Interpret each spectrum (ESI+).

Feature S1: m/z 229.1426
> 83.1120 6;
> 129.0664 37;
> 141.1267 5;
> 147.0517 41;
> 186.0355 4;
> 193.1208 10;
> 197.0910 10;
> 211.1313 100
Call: Tentative composition C12H21O4+. This scan alone may not settle the call. (p = 0.60). RT = 10.1 min.
Peaks:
  141.1267 = C9H17O+ loss of C3H4O3
  193.1208 = C12H17O2+ loss of 2 H2O
  211.1313 = C12H19O3+ loss of H2O

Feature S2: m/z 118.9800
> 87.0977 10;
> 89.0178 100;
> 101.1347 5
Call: Reads as inorganic or metal-containing ion. This scan alone may not settle the call. (p = 0.78). RT = 10.1 min

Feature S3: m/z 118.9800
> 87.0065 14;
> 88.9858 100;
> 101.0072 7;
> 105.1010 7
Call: Reads as inorganic or metal-containing ion. This scan alone may not settle the call. (p = 0.77). RT = 10.1 min

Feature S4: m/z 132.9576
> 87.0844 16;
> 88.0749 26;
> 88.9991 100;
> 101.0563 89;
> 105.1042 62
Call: Reads as inorganic or metal-containing ion. This scan alone may not settle the call. (p = 0.78). RT = 10.1 min

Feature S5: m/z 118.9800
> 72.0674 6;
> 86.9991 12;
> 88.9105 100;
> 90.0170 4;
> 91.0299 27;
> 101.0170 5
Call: Reads as inorganic or metal-containing ion. This scan alone may not settle the call. (p = 0.78). RT = 10.0 min

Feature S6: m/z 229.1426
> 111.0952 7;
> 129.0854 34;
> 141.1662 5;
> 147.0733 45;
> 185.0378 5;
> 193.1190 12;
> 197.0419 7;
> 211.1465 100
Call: Tentative composition C12H21O4+. This scan alone may not settle the call. Much of the strong signal is not assigned to this ion. RT = 10.1 min

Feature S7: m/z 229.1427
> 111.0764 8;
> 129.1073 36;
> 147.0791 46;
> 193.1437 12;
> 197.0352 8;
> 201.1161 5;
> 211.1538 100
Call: Tentative composition C12H21O4+. This scan alone may not settle the call. Much of the strong signal is not assigned to this ion. RT = 10.1 min

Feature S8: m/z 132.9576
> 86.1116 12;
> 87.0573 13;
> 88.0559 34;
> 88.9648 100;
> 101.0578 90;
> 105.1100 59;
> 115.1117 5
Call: Reads as inorganic or metal-containing ion. This scan alone may not settle the call. (p = 0.78). RT = 10.1 min

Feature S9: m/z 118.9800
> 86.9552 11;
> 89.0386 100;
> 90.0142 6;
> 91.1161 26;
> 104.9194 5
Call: Reads as inorganic or metal-containing ion. This scan alone may not settle the call. (p = 0.78). RT = 10.1 min

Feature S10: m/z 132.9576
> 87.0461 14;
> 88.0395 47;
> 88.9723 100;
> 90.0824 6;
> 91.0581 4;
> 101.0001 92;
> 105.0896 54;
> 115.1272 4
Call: Reads as inorganic or metal-containing ion. This scan alone may not settle the call. (p = 0.73). RT = 10.0 min

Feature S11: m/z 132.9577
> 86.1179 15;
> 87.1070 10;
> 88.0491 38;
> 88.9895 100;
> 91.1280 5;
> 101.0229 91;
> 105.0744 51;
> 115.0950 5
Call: Reads as inorganic or metal-containing ion. This scan alone may not settle the call. (p = 0.73). RT = 10.0 min

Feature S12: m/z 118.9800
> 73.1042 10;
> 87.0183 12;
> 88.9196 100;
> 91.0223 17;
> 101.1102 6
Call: Reads as inorganic or metal-containing ion. This scan alone may not settle the call. (p = 0.78). RT = 10.1 min

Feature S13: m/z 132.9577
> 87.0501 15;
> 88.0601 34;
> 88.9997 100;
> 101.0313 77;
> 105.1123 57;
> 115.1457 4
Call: Reads as inorganic or metal-containing ion. This scan alone may not settle the call. (p = 0.72). RT = 10.1 min

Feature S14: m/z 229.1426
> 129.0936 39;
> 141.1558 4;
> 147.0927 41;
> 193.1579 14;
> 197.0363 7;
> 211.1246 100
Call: Tentative composition C12H21O4+. This scan alone may not settle the call. Much of the strong signal is not assigned to this ion. RT = 10.1 min

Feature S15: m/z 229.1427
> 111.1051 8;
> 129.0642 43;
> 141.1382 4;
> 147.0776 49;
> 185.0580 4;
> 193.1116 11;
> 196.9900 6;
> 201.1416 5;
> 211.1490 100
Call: Tentative composition C12H21O4+. This scan alone may not settle the call. Much of the strong signal is not assigned to this ion. RT = 10.0 min

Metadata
Species: Homo sapiens
Acquired on: LTQ Orbitrap Velos (Thermo Scientific)
This injection: material: maternal plasma
Dataset: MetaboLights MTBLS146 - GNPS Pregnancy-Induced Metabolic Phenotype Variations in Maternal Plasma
